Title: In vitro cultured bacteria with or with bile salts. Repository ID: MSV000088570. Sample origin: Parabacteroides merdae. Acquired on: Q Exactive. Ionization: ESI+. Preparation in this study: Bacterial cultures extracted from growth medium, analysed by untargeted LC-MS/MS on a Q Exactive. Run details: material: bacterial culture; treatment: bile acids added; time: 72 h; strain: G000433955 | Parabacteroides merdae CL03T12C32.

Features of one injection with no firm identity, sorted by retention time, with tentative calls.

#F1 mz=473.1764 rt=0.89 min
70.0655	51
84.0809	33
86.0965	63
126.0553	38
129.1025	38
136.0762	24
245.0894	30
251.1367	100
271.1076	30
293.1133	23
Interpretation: Precursor loses C6H12O6 to 293.1133. Ranked ion formulas (unconfirmed): C20H29N2O11+ (95% of fragment height). If C20H29N2O11+: main product ions: 293.1133 C14H17N2O5+, 136.0762 C8H10NO+, 129.1025 C6H13N2O+, 126.0553 C6H8NO2+, 86.0965 C5H12N+, 84.0809 C5H10N+, 70.0655 C4H8N+. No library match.

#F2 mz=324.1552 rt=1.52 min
70.0654	72	C4H8N+
74.0603	81	C3H8NO+
86.0965	34	C5H12N+
120.0809	100	C8H10N+
131.0818	54	C5H11N2O2+
159.0764	58	C6H11N2O3+
166.0863	99	C9H12NO2+
211.1442	29	C11H19N2O2+
213.1236	51	C10H17N2O3+
223.1075	42	C11H15N2O3+
Interpretation: [M+H]+ of C15H21N3O5; probably Thr-Gly-Phe, CC(O)C(N)C(=O)NCC(=O)NC(Cc1ccccc1)C(=O)O or a near isomer. Likely class: Polypeptides. (p = 0.73).
Ranked candidates for C15H21N3O5 [M+H]+: 0.73 Thr-Gly-Phe, CC(O)C(N)C(=O)NCC(=O)NC(Cc1ccccc1)C(=O)O; 0.27 something else

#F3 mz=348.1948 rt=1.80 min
70.0655	22	C4H8N+
72.0810	100	C4H10N+
84.0808	10	C5H10N+
86.0965	30	C5H12N+
129.1025	15	C6H13N2O+
150.0585	19	C5H12NO2S+
171.1492	56	C9H19N2O+
172.1525	9
188.0708	15	C11H10NO2+
199.1446	21	C10H19N2O2+
Interpretation: [M+H]+ of C15H29N3O4S; a weak lead is Val-Val-Met, CSCCC(NC(=O)C(NC(=O)C(N)C(C)C)C(C)C)C(=O)O or something close to it. (p = 0.54).
Ranked candidates for C15H29N3O4S [M+H]+: 0.54 Val-Val-Met, CSCCC(NC(=O)C(NC(=O)C(N)C(C)C)C(C)C)C(=O)O; 0.46 something else
